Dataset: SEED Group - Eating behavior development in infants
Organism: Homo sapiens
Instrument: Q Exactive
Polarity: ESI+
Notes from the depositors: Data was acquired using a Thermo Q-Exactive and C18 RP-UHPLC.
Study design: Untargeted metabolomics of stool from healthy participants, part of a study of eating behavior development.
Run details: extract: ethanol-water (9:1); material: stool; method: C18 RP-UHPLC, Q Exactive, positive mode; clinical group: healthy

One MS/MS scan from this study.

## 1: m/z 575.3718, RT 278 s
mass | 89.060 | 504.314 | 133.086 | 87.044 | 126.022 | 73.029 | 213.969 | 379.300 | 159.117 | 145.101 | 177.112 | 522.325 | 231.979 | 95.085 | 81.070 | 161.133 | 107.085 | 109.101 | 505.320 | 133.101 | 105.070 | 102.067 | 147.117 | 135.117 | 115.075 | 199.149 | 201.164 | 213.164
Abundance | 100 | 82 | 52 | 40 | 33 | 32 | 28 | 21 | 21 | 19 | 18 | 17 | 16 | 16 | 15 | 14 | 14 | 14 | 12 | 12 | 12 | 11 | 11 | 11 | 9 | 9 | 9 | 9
label | - | C29H46NO4S+ (H9NO3 lost) | - | C4H7O2+ | C2H8NO3S+ | C3H5O2+ | - | - | C12H15+ | C11H13+ | - | C29H48NO5S+ (2 H2O + NH3 lost) | - | C7H11+ | C6H9+ | C12H17+ | C8H11+ | C8H13+ | C26H49O7S+ (C3H6N2 lost) | - | C8H9+ | - | C11H15+ | C10H15+ | C6H11O2+ | C15H19+ | C15H21+ | C16H21+
Identity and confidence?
Tentatively CC(CCCC(C)C1CCC2C3C(O)CC4CC(O)CCC4(C)C3CC(O)C12C)C(=O)NCCS(=O)(=O)O or a related isomer (C29H51NO7S, [M+NH4]+). Likely class: Steroids and steroid derivatives.
Chance of each structure for C29H51NO7S [M+NH4]+: CC(CCCC(C)C1CCC2C3C(O)CC4CC(O)CCC4(C)C3CC(O)C12C)C(=O)NCCS(=O)(=O)O: 34%; something else: 66%
